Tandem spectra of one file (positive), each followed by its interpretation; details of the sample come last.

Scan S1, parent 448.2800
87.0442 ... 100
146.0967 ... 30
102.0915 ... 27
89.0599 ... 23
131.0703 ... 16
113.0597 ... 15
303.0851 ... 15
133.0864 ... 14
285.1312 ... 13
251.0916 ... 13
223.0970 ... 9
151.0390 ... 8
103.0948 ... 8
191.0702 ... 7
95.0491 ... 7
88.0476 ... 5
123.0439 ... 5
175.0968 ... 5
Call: Low-mass fragments fit 146.0967 C10H12N+, 133.0864 C6H13O3+, 89.0599 C4H9O2+, 87.0442 C4H7O2+. Ranked ion formulas (unconfirmed): C24H38N3O5+, score 0.10. tR 1.8 min.

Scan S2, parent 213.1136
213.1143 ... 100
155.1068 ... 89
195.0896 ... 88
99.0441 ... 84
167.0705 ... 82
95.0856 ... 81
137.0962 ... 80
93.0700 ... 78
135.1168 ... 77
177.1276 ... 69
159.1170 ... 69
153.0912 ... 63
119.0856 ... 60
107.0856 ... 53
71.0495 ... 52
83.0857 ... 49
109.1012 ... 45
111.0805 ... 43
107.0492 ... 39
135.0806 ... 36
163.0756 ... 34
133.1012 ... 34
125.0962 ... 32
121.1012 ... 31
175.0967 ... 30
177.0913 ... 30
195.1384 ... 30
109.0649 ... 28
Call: Low-mass fragments fit 159.1170 C12H15+, 135.1168 C10H15+, 133.1012 C10H13+, 121.1012 C9H13+, 119.0856 C9H11+, 109.1012 C8H13+, 107.0856 C8H11+, 95.0856 C7H11+, 93.0700 C7H9+, 83.0857 C6H11+, 71.0495 C4H7O+. tR 1.9 min.

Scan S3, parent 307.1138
207.1382 ... 100
307.1151 ... 57 [C14H20NaO6+ (precursor)]
225.1489 ... 50
149.0963 ... 44 [C10H13O+ loss of C4H7NaO5]
101.0598 ... 40 [C5H9O2+]
99.0441 ... 25 [C5H7O2+]
143.1068 ... 24 [C8H15O2+ loss of C6H5NaO4]
243.1591 ... 24
208.1416 ... 23
127.0391 ... 18 [C6H7O3+ loss of C8H13NaO3]
103.0390 ... 14 [C4H7O3+]
125.0963 ... 12 [C8H13O+ loss of C6H7NaO5]
85.0286 ... 12 [C4H5O2+]
123.0805 ... 10 [C8H11O+ loss of C6H9NaO5]
226.1522 ... 9
153.0911 ... 9 [C9H13O2+ loss of C5H7NaO4]
189.1275 ... 9 [C13H17O+ loss of CH3NaO5]
167.1067 ... 8 [C10H15O2+ loss of C4H5NaO4]
161.1327 ... 8 [C12H17+ loss of C2H3NaO6]
109.0648 ... 7 [C7H9O+ loss of C7H11NaO5]
71.0494 ... 7 [C4H7O+]
83.0493 ... 6 [C5H7O+]
107.0856 ... 6 [C8H11+]
121.1012 ... 6 [C9H13+ loss of C5H7NaO6]
150.1001 ... 6
95.0492 ... 6 [C6H7O+]
119.0855 ... 6 [C9H11+ loss of C5H9NaO6]
137.0600 ... 5 [C8H9O2+ loss of C6H11NaO4]
Call: Tentative composition C14H20NaO6+. This ion alone may not settle the call. tR 1.8 min.

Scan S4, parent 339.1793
339.1795 ... 100 [C18H27O6+ (precursor)]
103.0390 ... 8 [C4H7O3+]
99.0439 ... 7 [C5H7O2+]
95.0493 ... 6 [C6H7O+]
321.1692 ... 6 [C18H25O5+ loss of H2O]
321.1320 ... 5
109.0651 ... 5 [C7H9O+]
237.1604 ... 5
123.0806 ... 4 [C8H11O+]
87.0445 ... 4 [C4H7O2+]
89.0600 ... 4 [C4H9O2+]
135.0807 ... 4 [C9H11O+]
121.0654 ... 3 [C8H9O+]
153.0914 ... 3 [C9H13O2+ loss of C9H14O4]
321.2163 ... 3
123.0428 ... 3
125.0963 ... 3 [C8H13O+]
83.0492 ... 3 [C5H7O+]
127.0757 ... 3 [C7H11O2+]
95.0856 ... 2 [C7H11+]
93.0701 ... 2 [C7H9+]
81.0701 ... 2 [C6H9+]
279.1199 ... 2
85.0650 ... 2 [C5H9O+]
107.0858 ... 2 [C8H11+]
97.0649 ... 2 [C6H9O+]
151.0756 ... 2 [C9H11O2+ loss of C9H16O4]
181.0857 ... 2 [C10H13O3+ loss of C8H14O3]
Call: Tentative composition C18H27O6+. This scan alone may not settle the call. tR 1.9 min.

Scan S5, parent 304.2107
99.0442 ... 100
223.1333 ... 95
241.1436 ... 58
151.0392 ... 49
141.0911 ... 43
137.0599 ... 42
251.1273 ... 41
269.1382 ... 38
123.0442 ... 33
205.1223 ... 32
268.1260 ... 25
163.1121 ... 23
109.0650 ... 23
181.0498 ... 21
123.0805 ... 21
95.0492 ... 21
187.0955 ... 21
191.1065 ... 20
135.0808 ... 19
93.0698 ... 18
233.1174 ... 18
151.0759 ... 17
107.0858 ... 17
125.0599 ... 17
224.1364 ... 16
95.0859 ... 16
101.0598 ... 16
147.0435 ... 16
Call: Low-mass fragments fit 107.0858 C8H11+, 95.0859 C7H11+, 93.0698 C7H9+. Ranked ion formulas (unconfirmed): C15H30NO5+, score 0.26. tR 1.9 min.

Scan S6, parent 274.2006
70.0655 ... 100
181.0861 ... 47
239.1279 ... 20
83.0856 ... 16 [C6H11+ loss of C8H17NO4]
99.0441 ... 16 [C5H7O2+ loss of C9H21NO2]
221.1178 ... 11
211.1326 ... 10 [C12H19O3+ loss of C2H9NO]
195.1016 ... 10
153.0912 ... 9
135.0804 ... 9 [C9H11O+ loss of C5H17NO3]
109.0647 ... 9 [C7H9O+ loss of C7H19NO3]
111.0806 ... 8 [C7H11O+ loss of C7H17NO3]
179.1065 ... 8 [C11H15O2+ loss of C3H13NO2]
101.0599 ... 7 [C5H9O2+ loss of C9H19NO2]
95.0491 ... 7 [C6H7O+ loss of C8H21NO3]
97.0649 ... 6 [C6H9O+ loss of C8H19NO3]
129.0547 ... 6 [C6H9O3+ loss of C8H19NO]
193.1229 ... 6 [C12H17O2+ loss of C2H11NO2]
127.0755 ... 6 [C7H11O2+ loss of C7H17NO2]
123.0804 ... 6 [C8H11O+ loss of C6H17NO3]
237.1122 ... 6
93.0698 ... 5 [C7H9+ loss of C7H19NO4]
182.0893 ... 5
151.0755 ... 5
85.0648 ... 5 [C5H9O+ loss of C9H19NO3]
169.0863 ... 5
163.0751 ... 5
125.0604 ... 5 [C7H9O2+ loss of C7H19NO2]
Call: Tentative composition C14H28NO4+. tR 1.9 min.

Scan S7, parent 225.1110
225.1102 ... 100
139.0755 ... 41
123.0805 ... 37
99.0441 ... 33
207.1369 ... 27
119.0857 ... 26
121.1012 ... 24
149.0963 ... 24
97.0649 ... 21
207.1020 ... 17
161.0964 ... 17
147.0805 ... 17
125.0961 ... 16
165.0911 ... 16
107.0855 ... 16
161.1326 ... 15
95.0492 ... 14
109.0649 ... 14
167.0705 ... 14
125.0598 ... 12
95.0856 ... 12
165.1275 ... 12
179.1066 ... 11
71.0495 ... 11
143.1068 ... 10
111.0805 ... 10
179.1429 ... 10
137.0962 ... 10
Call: Mass differences fit CH2O2 to 179.1066, C2H4O2 to 165.0911. Ranked ion formulas (unconfirmed): C12H17O4+, score 0.79. If right, neutral C12H16O4, [M+H]+. If C12H17O4+: main product ions: 207.1020 C12H15O3+, 179.1066 C11H15O2+, 167.0705 C9H11O3+, 165.0911 C10H13O2+, 161.0964 C11H13O+, 149.0963 C10H13O+, 147.0805 C10H11O+, 143.1068 C8H15O2+, 139.0755 C8H11O2+, 137.0962 C9H13O+, 125.0961 C8H13O+, 125.0598 C7H9O2+, 123.0805 C8H11O+, 121.1012 C9H13+, 119.0857 C9H11+, 111.0805 C7H11O+, 109.0649 C7H9O+, 107.0855 C8H11+, 99.0441 C5H7O2+, 97.0649 C6H9O+, 95.0856 C7H11+, 95.0492 C6H7O+, 71.0495 C4H7O+. tR 1.9 min.

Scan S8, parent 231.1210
83.0857 ... 100 [C6H11+ loss of C5H8O5]
99.0441 ... 78 [C5H7O2+ loss of C6H12O3]
175.0967 ... 77 [C8H15O4+ loss of C3H4O]
111.0805 ... 58 [C7H11O+ loss of C4H8O4]
213.1120 ... 48 [C11H17O4+ loss of H2O]
231.1211 ... 45 [C11H19O5+ (precursor)]
87.0442 ... 44 [C4H7O2+ loss of C7H12O3]
213.0435 ... 37
116.0707 ... 37
157.0861 ... 26 [C8H13O3+ loss of C3H6O2]
171.1168 ... 22
172.0973 ... 22
121.1012 ... 21 [C9H13+ loss of C2H6O5]
55.0547 ... 19 [C4H7+ loss of C7H12O5]
167.1067 ... 18 [C10H15O2+ loss of CH2O2 + H2O]
69.0702 ... 17 [C5H9+ loss of C6H10O5]
98.0602 ... 16
153.0910 ... 16 [C9H13O2+ loss of C2H6O3]
93.0700 ... 15 [C7H9+ loss of C4H10O5]
149.0964 ... 15 [C10H13O+ loss of CH6O4]
195.1013 ... 14 [C11H15O3+ loss of 2 H2O]
57.0340 ... 14 [C3H5O+ loss of C8H14O4]
197.1172 ... 14
117.0548 ... 13 [C5H9O3+ loss of C6H10O2]
107.0854 ... 13 [C8H11+ loss of C3H8O5]
95.0855 ... 12 [C7H11+ loss of C4H8O5]
81.0700 ... 12 [C6H9+ loss of C5H10O5]
139.0753 ... 11 [C8H11O2+ loss of C3H8O3]
Call: C11H19O5+; most likely C11H18O5 as [M+H]+. No structure assigned. tR 1.9 min.
Chance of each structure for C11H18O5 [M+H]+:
- 28% 8-(oxiran-2-ylmethoxy)-8-oxooctanoic acid, O=C(O)CCCCCCC(=O)OCC1CO1
- 72% something else

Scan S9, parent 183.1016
99.0441 ... 100 [C5H7O2+ loss of C5H8O]
74.0603 ... 61
123.0805 ... 52 [C8H11O+ loss of C2H4O2]
183.1017 ... 41 [C10H15O3+ (precursor)]
165.0912 ... 26 [C10H13O2+ loss of H2O]
95.0856 ... 20 [C7H11+ loss of C3H4O3]
155.1067 ... 20 [C9H15O2+ loss of CO]
127.0754 ... 19 [C7H11O2+ loss of C3H4O]
137.0963 ... 19 [C9H13O+ loss of CH2O2]
125.0598 ... 16 [C7H9O2+ loss of C3H6O]
119.0856 ... 15 [C9H11+ loss of CH2O2 + H2O]
113.9637 ... 15
93.0700 ... 13 [C7H9+ loss of C3H6O3]
147.0806 ... 13 [C10H11O+ loss of 2 H2O]
71.0495 ... 12 [C4H7O+ loss of C6H8O2]
81.0701 ... 12 [C6H9+ loss of C4H6O3]
95.0492 ... 11 [C6H7O+ loss of C4H8O2]
97.0649 ... 10 [C6H9O+ loss of C4H6O2]
141.0911 ... 10 [C8H13O2+ loss of C2H2O]
109.1013 ... 7 [C8H13+ loss of C2H2O3]
100.0474 ... 6
124.0838 ... 6
109.0649 ... 5 [C7H9O+ loss of C3H6O2]
131.9744 ... 5
85.0649 ... 5 [C5H9O+ loss of C5H6O2]
85.0285 ... 5 [C4H5O2+ loss of C6H10O]
123.0444 ... 5 [C7H7O2+ loss of C3H8O]
105.0699 ... 5 [C8H9+ loss of C2H6O3]
Call: C10H15O3+; most likely C10H14O3 as [M+H]+. No structure assigned. tR 1.8 min.

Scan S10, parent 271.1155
271.1165 ... 100 [C11H20NaO6+ (precursor)]
247.0264 ... 46
99.0441 ... 33 [C5H7O2+ loss of C6H13NaO4]
193.1227 ... 32
235.1329 ... 28
135.0805 ... 27 [C9H11O+ loss of C2H9NaO5]
195.1019 ... 20 [C11H15O3+ loss of H5NaO3]
159.0805 ... 19
175.1119 ... 18
109.0650 ... 17 [C7H9O+ loss of C4H11NaO5]
95.0493 ... 17 [C6H7O+ loss of C5H13NaO5]
217.1225 ... 17
99.0805 ... 15 [C6H11O+ loss of C5H9NaO5]
125.0599 ... 15 [C7H9O2+ loss of C4H11NaO4]
123.0805 ... 14 [C8H11O+ loss of C3H9NaO5]
107.0857 ... 14 [C8H11+ loss of C3H9NaO6]
127.0754 ... 13 [C7H11O2+ loss of C4H9NaO4]
253.1437 ... 13
153.0911 ... 13 [C9H13O2+ loss of C2H7NaO4]
177.0911 ... 13 [C11H13O2+ loss of H7NaO4]
133.1011 ... 12 [C10H13+ loss of CH7NaO6]
81.0702 ... 12 [C6H9+ loss of C5H11NaO6]
125.0961 ... 12 [C8H13O+ loss of C3H7NaO5]
149.0964 ... 11 [C10H13O+ loss of CH7NaO5]
109.0287 ... 11 [C6H5O2+ loss of C5H15NaO4]
165.0908 ... 11 [C10H13O2+ loss of CH7NaO4]
93.0699 ... 11 [C7H9+ loss of C4H11NaO6]
95.0856 ... 11 [C7H11+ loss of C4H9NaO6]
Call: Composition C11H20NaO6+; not identified further. This ion alone may not settle the call. tR 1.9 min.

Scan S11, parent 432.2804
89.0598 ... 100 [C4H9O2+ from *CCOCCO]
133.0861 ... 60 [C6H13O3+ from *CCOCCOCCO]
177.1124 ... 16 [C8H17O4+ from *CCOCCOCCOCCO]
415.2543 ... 10 [C18H39O10+ loss of NH3]
87.0441 ... 6 [C4H7O2+]
90.0631 ... 4
134.0894 ... 3
Call: [M+NH4]+ of C18H38O10, probably Nonaethylene glycol, OCCOCCOCCOCCOCCOCCOCCOCCOCCO. Likely class: Organooxygen compounds. tR 1.9 min.
Chance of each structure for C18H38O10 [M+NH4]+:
- 88% Nonaethylene glycol, OCCOCCOCCOCCOCCOCCOCCOCCOCCO
- 12% something else

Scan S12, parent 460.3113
89.0598 ... 100 [C4H9O2+]
133.0861 ... 74 [C6H13O3+]
415.2537 ... 25 [C18H39O10+ loss of C2H7N]
177.1124 ... 24 [C8H17O4+]
103.0391 ... 12 [C4H7O3+]
87.0442 ... 7 [C4H7O2+]
460.3133 ... 6 [C20H46NO10+ (precursor)]
416.2576 ... 6
134.0895 ... 5
221.1394 ... 4 [C10H21O5+]
140.0679 ... 4
90.0632 ... 4
327.1992 ... 4
Call: [M+NH4]+ of C20H42O10; best candidate, uncertain: PEG-10EO, CCOCCOCCOCCOCCOCCOCCOCCOCCOCCO. Likely class: Organooxygen compounds. tR 1.9 min.
Chance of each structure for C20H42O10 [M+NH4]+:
- 55% PEG-10EO, CCOCCOCCOCCOCCOCCOCCOCCOCCOCCO
- 45% something else

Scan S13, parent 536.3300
195.1017 ... 100 [C11H15O3+]
87.0442 ... 22 [C4H7O2+]
163.0754 ... 12 [C10H11O2+]
196.1050 ... 10
89.0598 ... 9 [C4H9O2+]
167.0705 ... 8 [C9H11O3+]
107.0492 ... 6 [C7H7O+]
127.0391 ... 6 [C6H7O3+]
113.0597 ... 5 [C6H9O2+]
133.0861 ... 5 [C6H13O3+]
103.0390 ... 5 [C4H7O3+]
85.0286 ... 4 [C4H5O2+]
135.0806 ... 3
145.0499 ... 3
131.0707 ... 3
Call: C22H50NO13+; most likely C22H46O13 as [M+NH4]+. No structure assigned. This scan alone may not settle the call. tR 1.9 min.

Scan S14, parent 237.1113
237.1102 ... 100 [C11H18NaO4+ (precursor)]
219.1019 ... 18
177.0910 ... 18 [C11H13O2+ loss of H5NaO2]
99.0442 ... 14 [C5H7O2+ loss of C6H11NaO2]
109.0649 ... 13 [C7H9O+ loss of C4H9NaO3]
191.1066 ... 11
131.0494 ... 11 [C9H7O+ loss of C2H11NaO3]
95.0492 ... 10 [C6H7O+ loss of C5H11NaO3]
173.0960 ... 9
114.0662 ... 9
159.0807 ... 9 [C11H11O+ loss of H7NaO3]
206.0453 ... 9
220.1331 ... 8
121.0650 ... 8 [C8H9O+ loss of C3H9NaO3]
149.0963 ... 7 [C10H13O+ loss of CH5NaO3]
135.0439 ... 7 [C8H7O2+ loss of C3H11NaO2]
124.0758 ... 7
149.0593 ... 6 [C9H9O2+ loss of C2H9NaO2]
131.0858 ... 6 [C10H11+ loss of CH7NaO4]
111.0803 ... 5 [C7H11O+ loss of C4H7NaO3]
161.0962 ... 5 [C11H13O+ loss of H5NaO3]
163.0755 ... 5 [C10H11O2+ loss of CH7NaO2]
97.0650 ... 5 [C6H9O+ loss of C5H9NaO3]
135.0806 ... 5 [C9H11O+ loss of C2H7NaO3]
145.1013 ... 5 [C11H13+ loss of H5NaO4]
123.0807 ... 5 [C8H11O+ loss of C3H7NaO3]
93.0699 ... 4 [C7H9+ loss of C4H9NaO4]
105.0700 ... 4 [C8H9+ loss of C3H9NaO4]
Call: C11H18NaO4+; most likely C11H18O4 as [M+Na]+. No structure assigned. This ion alone may not settle the call. tR 1.8 min.

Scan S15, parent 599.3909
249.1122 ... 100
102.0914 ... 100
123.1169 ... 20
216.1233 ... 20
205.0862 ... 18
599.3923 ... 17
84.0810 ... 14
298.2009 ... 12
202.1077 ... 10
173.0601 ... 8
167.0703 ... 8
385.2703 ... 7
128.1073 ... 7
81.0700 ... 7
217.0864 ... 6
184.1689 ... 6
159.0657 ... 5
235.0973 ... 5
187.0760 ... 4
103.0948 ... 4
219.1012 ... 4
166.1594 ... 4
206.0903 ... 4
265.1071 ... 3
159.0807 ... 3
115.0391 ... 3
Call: Low-mass fragments fit 123.1169 C9H15+, 84.0810 C5H10N+, 81.0700 C6H9+. tR 1.9 min.

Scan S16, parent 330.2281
116.1071 ... 100 [C6H14NO+]
330.2276 ... 50 [C17H32NO5+ (precursor)]
211.1447 ... 33
123.1169 ... 28 [C9H15+]
269.1362 ... 17
81.0700 ... 12 [C6H9+]
209.1176 ... 12
102.0914 ... 11 [C5H12NO+]
76.0760 ... 10 [C3H10NO+]
193.1344 ... 9
99.0442 ... 8 [C5H7O2+]
123.0804 ... 7 [C8H11O+]
97.0649 ... 7 [C6H9O+]
125.0601 ... 7 [C7H9O2+]
109.0646 ... 7 [C7H9O+]
212.1475 ... 6
95.0491 ... 6 [C6H7O+]
111.0809 ... 6 [C7H11O+]
125.0959 ... 6 [C8H13O+]
137.0596 ... 6 [C8H9O2+ loss of C9H23NO3]
167.0339 ... 6 [C8H7O4+ loss of C9H25NO]
107.0856 ... 5 [C8H11+]
151.0753 ... 5 [C9H11O2+ loss of C8H21NO3]
95.0856 ... 5 [C7H11+]
121.1013 ... 5 [C9H13+]
149.0965 ... 5 [C10H13O+ loss of C7H19NO4]
177.0545 ... 5 [C10H9O3+ loss of C7H23NO2]
123.0440 ... 5 [C7H7O2+]
Call: Tentative composition C17H32NO5+. tR 1.9 min.

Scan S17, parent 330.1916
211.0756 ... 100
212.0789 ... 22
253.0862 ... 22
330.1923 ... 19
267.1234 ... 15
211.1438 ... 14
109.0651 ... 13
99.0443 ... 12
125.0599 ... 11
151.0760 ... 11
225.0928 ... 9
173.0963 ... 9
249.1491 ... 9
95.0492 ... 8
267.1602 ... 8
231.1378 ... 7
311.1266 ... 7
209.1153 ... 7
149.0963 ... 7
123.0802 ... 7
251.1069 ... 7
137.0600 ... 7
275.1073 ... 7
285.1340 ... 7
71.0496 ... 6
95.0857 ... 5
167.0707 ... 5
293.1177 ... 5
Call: Composition C16H28NO6+; not identified further. This scan alone may not settle the call. Much of the strong signal is not assigned to this ion. tR 1.8 min.

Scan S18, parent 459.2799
89.0598 ... 100 [C4H9O2+ from *CCOCCO]
133.0861 ... 51 [C6H13O3+ from *CCOCCOCCO]
99.0442 ... 38 [C5H7O2+]
246.1340 ... 23
177.1126 ... 10 [C8H17O4+ from *CCOCCOCCOCCO]
123.1170 ... 8 [C9H15+]
87.0442 ... 8 [C4H7O2+]
117.0550 ... 6 [C5H9O3+]
140.0683 ... 4
73.0287 ... 4 [C3H5O2+]
189.0761 ... 4
90.0632 ... 3
134.0894 ... 3
447.3467 ... 3
Call: [M+H]+ of C20H42O11, probably decaethylene glycol, OCCOCCOCCOCCOCCOCCOCCOCCOCCOCCO. Likely class: Organooxygen compounds. tR 1.9 min.
Chance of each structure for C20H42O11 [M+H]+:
- 74% decaethylene glycol, OCCOCCOCCOCCOCCOCCOCCOCCOCCOCCO
- 26% something else

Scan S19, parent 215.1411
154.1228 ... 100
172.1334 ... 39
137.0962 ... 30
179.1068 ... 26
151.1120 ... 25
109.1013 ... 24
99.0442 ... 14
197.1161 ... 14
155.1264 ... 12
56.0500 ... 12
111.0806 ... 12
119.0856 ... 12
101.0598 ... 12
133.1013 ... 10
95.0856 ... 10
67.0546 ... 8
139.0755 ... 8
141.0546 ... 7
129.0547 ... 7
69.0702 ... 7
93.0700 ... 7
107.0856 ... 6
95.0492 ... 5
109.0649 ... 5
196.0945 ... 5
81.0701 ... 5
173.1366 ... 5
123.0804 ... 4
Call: Low-mass fragments fit 133.1013 C10H13+, 119.0856 C9H11+, 109.1013 C8H13+, 107.0856 C8H11+, 95.0856 C7H11+, 93.0700 C7H9+, 69.0702 C5H9+, 67.0546 C5H7+, 56.0500 C3H6N+. tR 1.9 min.

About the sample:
Species: Homo sapiens
Instrument: Q Exactive
Sample metadata: method: C18 reverse phase, positive ESI, Q Exactive; material: oral cavity swab; extract: ethanol-water (9:1); time: day 5
